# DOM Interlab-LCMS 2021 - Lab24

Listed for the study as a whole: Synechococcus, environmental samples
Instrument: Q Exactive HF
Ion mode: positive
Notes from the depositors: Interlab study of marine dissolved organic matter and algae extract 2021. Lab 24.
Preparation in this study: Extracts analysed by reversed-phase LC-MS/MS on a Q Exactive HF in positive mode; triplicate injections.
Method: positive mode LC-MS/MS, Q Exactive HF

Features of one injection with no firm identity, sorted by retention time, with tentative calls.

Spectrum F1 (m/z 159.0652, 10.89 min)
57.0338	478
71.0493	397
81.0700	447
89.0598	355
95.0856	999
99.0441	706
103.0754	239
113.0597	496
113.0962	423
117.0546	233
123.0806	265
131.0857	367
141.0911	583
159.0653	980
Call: Ion C7H11O4+, likely [M+H]+ of C7H10O4; structure open.
Annotated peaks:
- 159.0653 = precursor
- 117.0546 = C5H9O3+ (loss of C2H2O)
- 113.0597 = C6H9O2+ (loss of CH2O2)
- 103.0754 = C5H11O2+ (loss of C2O2)
- 99.0441 = C5H7O2+ (loss of C2H4O2)
- 89.0598 = C4H9O2+ (loss of C3H2O2)
- 81.0700 = C6H9+ (loss of CH2O4)
- 71.0493 = C4H7O+ (loss of C3H4O3)
- 57.0338 = C3H5O+

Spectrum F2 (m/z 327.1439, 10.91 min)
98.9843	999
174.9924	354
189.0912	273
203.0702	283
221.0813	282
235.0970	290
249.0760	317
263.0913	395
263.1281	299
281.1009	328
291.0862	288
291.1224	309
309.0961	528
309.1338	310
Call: Ion C16H23O7+, likely [M+H]+ of C16H22O7; structure open.
Annotated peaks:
- 309.1338 = C16H21O6+ (loss of H2O)
- 291.1224 = C16H19O5+ (loss of 2 H2O)
- 263.1281 = C15H19O4+ (loss of CH2O2 + H2O)
- 263.0913 = C14H15O5+ (loss of C2H8O2)
- 249.0760 = C13H13O5+ (loss of C3H10O2)
- 235.0970 = C13H15O4+ (loss of C3H8O3)
- 221.0813 = C12H13O4+
- 189.0912 = C12H13O2+

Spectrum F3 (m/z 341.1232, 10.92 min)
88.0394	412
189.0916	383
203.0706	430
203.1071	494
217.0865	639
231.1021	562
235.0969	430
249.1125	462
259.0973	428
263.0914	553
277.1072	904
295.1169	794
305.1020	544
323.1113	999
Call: Ion C16H21O8+, likely [M+H]+ of C16H20O8; structure open.
Annotated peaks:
- 305.1020 = C16H17O6+ (loss of 2 H2O)
- 277.1072 = C15H17O5+ (loss of CH2O2 + H2O)
- 263.0914 = C14H15O5+ (loss of C2H6O3)
- 259.0973 = C15H15O4+ (loss of CH6O4)
- 249.1125 = C14H17O4+ (loss of C2H4O4)
- 235.0969 = C13H15O4+
- 231.1021 = C14H15O3+
- 217.0865 = C13H13O3+
- 203.1071 = C13H15O2+
- 203.0706 = C12H11O3+
- 189.0916 = C12H13O2+

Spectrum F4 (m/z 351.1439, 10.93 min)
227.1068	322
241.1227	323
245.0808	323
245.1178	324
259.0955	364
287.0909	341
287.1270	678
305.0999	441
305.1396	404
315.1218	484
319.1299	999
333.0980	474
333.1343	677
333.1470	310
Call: Ion C18H23O7+, likely [M+H]+ of C18H22O7; structure open.
Annotated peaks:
- 333.1343 = C18H21O6+ (loss of H2O)
- 305.1396 = C17H21O5+ (loss of CH2O2)
- 287.0909 = C16H15O5+ (loss of C2H8O2)
- 245.1178 = C15H17O3+
- 245.0808 = C14H13O4+
- 241.1227 = C16H17O2+
- 227.1068 = C15H15O2+

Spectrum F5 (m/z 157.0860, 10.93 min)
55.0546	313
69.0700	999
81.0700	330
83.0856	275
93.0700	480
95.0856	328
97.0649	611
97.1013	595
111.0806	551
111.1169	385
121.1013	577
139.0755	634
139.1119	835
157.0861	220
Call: Ion C8H13O3+, likely [M+H]+ of C8H12O3; structure open.
Annotated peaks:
- 157.0861 = precursor
- 139.0755 = C8H11O2+ (loss of H2O)
- 111.0806 = C7H11O+ (loss of CH2O2)
- 97.0649 = C6H9O+ (loss of C2H4O2)
- 95.0856 = C7H11+ (loss of CH2O3)
- 93.0700 = C7H9+ (loss of CH2O2 + H2O)
- 83.0856 = C6H11+ (loss of C2H2O3)
- 81.0700 = C6H9+ (loss of C2H4O3)
- 69.0700 = C5H9+ (loss of C3H4O3)
- 55.0546 = C4H7+

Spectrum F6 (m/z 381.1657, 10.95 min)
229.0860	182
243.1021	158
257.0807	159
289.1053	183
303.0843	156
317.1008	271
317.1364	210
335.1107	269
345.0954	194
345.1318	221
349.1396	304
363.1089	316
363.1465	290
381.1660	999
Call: Reads as calcium adduct ion (CaC12H32NO8Na+).

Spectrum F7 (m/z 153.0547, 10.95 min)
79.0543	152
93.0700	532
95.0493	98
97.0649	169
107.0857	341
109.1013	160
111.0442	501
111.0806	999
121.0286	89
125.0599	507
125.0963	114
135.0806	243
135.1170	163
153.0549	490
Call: Composition C8H9O3+; not identified further.

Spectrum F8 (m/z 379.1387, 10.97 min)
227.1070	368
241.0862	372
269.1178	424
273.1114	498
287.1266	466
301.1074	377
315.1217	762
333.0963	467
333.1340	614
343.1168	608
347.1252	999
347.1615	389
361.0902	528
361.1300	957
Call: Ion C19H23O8+, likely [M+H]+ of C19H22O8; structure open.
Annotated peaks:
- 333.1340 = C18H21O6+ (loss of CH2O2)
- 333.0963 = C17H17O7+ (loss of C2H6O)
- 301.1074 = C17H17O5+ (loss of C2H6O3)
- 269.1178 = C17H17O3+
- 241.0862 = C15H13O3+
- 227.1070 = C15H15O2+

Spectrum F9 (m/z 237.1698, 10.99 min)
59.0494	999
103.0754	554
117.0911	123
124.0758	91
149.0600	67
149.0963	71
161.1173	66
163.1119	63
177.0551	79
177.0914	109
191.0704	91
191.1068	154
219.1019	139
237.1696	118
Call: Ion C11H25O5+, likely [M+H]+ of C11H24O5; structure open. This scan alone may not settle the call.
Annotated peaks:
- 237.1696 = precursor
- 161.1173 = C8H17O3+ (loss of C3H8O2)
- 149.0963 = C10H13O+ (loss of CH12O4)
- 117.0911 = C6H13O2+
- 103.0754 = C5H11O2+
- 59.0494 = C3H7O+

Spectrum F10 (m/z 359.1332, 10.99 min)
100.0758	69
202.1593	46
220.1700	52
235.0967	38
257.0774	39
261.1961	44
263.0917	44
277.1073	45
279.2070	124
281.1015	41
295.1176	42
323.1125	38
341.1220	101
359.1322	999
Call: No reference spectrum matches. No confident formula. Neutral losses: H2O to 341.1220, 2 H2O to 323.1125, CH2O2 + H2O to 295.1176. Low-mass fragments fit 100.0758 C5H10NO+.

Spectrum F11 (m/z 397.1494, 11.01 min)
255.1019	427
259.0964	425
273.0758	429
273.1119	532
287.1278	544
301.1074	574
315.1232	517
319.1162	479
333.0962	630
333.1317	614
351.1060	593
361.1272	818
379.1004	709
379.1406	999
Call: Ion C19H25O9+, likely [M+H]+ of C19H24O9; structure open.
Annotated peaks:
- 315.1232 = C18H19O5+ (loss of CH6O4)
- 301.1074 = C17H17O5+ (loss of C2H8O4)
- 287.1278 = C17H19O4+
- 273.1119 = C16H17O4+
- 259.0964 = C15H15O4+
- 255.1019 = C16H15O3+

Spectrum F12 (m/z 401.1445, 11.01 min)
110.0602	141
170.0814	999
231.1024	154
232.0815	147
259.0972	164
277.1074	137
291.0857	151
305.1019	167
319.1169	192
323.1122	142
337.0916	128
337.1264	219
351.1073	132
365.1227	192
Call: Composition C18H25O10+; not identified further. Another ion of the same compound would help confirm this.
Annotated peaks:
- 365.1227 = C18H21O8+ (loss of 2 H2O)
- 351.1073 = C17H19O8+ (loss of CH6O2)
- 337.0916 = C16H17O8+ (loss of C2H8O2)
- 323.1122 = C16H19O7+ (loss of C2H6O3)
- 305.1019 = C16H17O6+ (loss of C2H8O4)
- 291.0857 = C15H15O6+
- 277.1074 = C15H17O5+
- 259.0972 = C15H15O4+
- 231.1024 = C14H15O3+

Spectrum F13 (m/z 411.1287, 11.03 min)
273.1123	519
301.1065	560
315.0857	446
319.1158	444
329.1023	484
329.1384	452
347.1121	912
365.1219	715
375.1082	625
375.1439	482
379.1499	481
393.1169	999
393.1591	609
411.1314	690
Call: Ion C19H23O10+, likely [M+H]+ of C19H22O10; structure open.
Annotated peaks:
- 411.1314 = precursor
- 375.1082 = C19H19O8+ (loss of 2 H2O)
- 347.1121 = C18H19O7+ (loss of CH2O2 + H2O)
- 329.1023 = C18H17O6+ (loss of CH6O4)
- 315.0857 = C17H15O6+ (loss of C2H8O4)
- 301.1065 = C17H17O5+
- 273.1123 = C16H17O4+

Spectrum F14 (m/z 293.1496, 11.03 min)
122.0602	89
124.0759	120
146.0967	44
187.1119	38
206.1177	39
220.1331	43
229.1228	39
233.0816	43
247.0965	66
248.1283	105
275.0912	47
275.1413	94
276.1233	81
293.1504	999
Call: Ion C15H21N2O4+, likely [M+H]+ of C15H20N2O4; structure open.
Annotated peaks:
- 293.1504 = precursor
- 276.1233 = C15H18NO4+ (loss of NH3)
- 248.1283 = C14H18NO3+ (loss of CH3NO)
- 247.0965 = C14H15O4+ (loss of CH6N2)
- 233.0816 = C13H13O4+ (loss of C2H8N2)
- 220.1331 = C13H18NO2+ (loss of C2H3NO2)
- 206.1177 = C12H16NO2+ (loss of C3H5NO2)
- 187.1119 = C13H15O+
- 146.0967 = C10H12N+
- 124.0759 = C7H10NO+
- 122.0602 = C7H8NO+

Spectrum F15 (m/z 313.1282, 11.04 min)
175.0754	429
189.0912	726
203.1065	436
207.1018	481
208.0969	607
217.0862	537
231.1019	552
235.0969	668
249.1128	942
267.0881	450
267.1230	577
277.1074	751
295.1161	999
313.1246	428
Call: Ion C15H21O7+, likely [M+H]+ of C15H20O7; structure open.
Annotated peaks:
- 277.1074 = C15H17O5+ (loss of 2 H2O)
- 267.1230 = C14H19O5+ (loss of CH2O2)
- 249.1128 = C14H17O4+ (loss of CH2O2 + H2O)
- 235.0969 = C13H15O4+ (loss of C2H6O3)
- 231.1019 = C14H15O3+ (loss of CH6O4)
- 217.0862 = C13H13O3+ (loss of C2H8O4)
- 207.1018 = C12H15O3+
- 203.1065 = C13H15O2+
- 189.0912 = C12H13O2+
- 175.0754 = C11H11O2+
